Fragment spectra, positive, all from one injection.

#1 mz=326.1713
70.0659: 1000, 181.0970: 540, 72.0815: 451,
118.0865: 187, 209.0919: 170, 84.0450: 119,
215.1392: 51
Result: Fragments with one fitting formula: 118.0865 C5H12NO2+, 84.0450 C4H6NO+, 72.0815 C4H10N+, 70.0659 C4H8N+. Possible markers: 70.0659 (proline immonium). RT 63 s.

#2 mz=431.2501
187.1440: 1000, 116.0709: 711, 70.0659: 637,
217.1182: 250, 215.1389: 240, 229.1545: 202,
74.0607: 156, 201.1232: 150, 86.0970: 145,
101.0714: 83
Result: Fragments with one fitting formula: 116.0709 C5H10NO2+, 101.0714 C4H9N2O+, 86.0970 C5H12N+, 74.0607 C3H8NO+, 70.0659 C4H8N+. Possible markers: 70.0659 (proline immonium). RT 63 s.

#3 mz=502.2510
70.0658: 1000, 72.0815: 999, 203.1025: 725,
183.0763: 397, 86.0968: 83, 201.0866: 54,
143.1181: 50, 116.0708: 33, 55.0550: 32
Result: Fragments with one fitting formula: 86.0968 C5H12N+, 72.0815 C4H10N+, 70.0658 C4H8N+. Possible markers: 70.0658 (proline immonium). RT 63 s.

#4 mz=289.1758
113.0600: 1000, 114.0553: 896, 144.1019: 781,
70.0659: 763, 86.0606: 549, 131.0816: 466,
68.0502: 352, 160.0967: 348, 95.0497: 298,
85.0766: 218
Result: Fragments with one fitting formula: 131.0816 C5H11N2O2+, 114.0553 C5H8NO2+, 113.0600 C6H9O2+, 95.0497 C6H7O+, 86.0606 C4H8NO+, 85.0766 C4H9N2+. RT 62 s.

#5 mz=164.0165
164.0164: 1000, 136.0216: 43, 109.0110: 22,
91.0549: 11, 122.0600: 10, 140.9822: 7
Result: Not annotated. RT 63 s.

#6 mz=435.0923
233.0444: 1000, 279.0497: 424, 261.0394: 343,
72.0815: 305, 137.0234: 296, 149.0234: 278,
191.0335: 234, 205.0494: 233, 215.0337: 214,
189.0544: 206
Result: Fragments with one fitting formula: 137.0234 C7H5O3+, 72.0815 C4H10N+. RT 61 s.

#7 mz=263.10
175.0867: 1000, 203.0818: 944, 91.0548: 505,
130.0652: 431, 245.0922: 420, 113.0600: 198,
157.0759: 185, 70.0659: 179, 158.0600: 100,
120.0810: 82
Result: Fragments with one fitting formula: 120.0810 C8H10N+, 113.0600 C6H9O2+, 91.0548 C7H7+. Possible markers: 91.0548 (benzyl or tropylium). RT 62 s.

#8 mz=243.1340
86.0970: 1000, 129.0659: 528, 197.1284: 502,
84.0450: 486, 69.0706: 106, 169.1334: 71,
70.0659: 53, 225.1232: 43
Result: Fragments with one fitting formula: 129.0659 C5H9N2O2+, 86.0970 C5H12N+, 84.0450 C4H6NO+, 69.0706 C5H9+. Possible markers: 86.0970 (leucine or isoleucine immonium), 84.0450 (glutamate or glutamine fragment). RT 63 s.

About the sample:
Species: Penicillium sp.
Instrument: Q-Exactive Plus
Study design: Penicillium sp. was grown on potato dextrose broth that had been depleted by solid-phase extraction, over successive generations. The design probes how depleted medium affects metabolite production.
Preparation in this study: Q-Exactive Plus, data-dependent MS2, positive mode.
Method: Q-Exactive Plus, ddMS2, positive mode
Medium: potato dextrose broth, SPE-depleted
Data set: Penicillium sp SPE DepletedMedia
Keywords: Penicillium
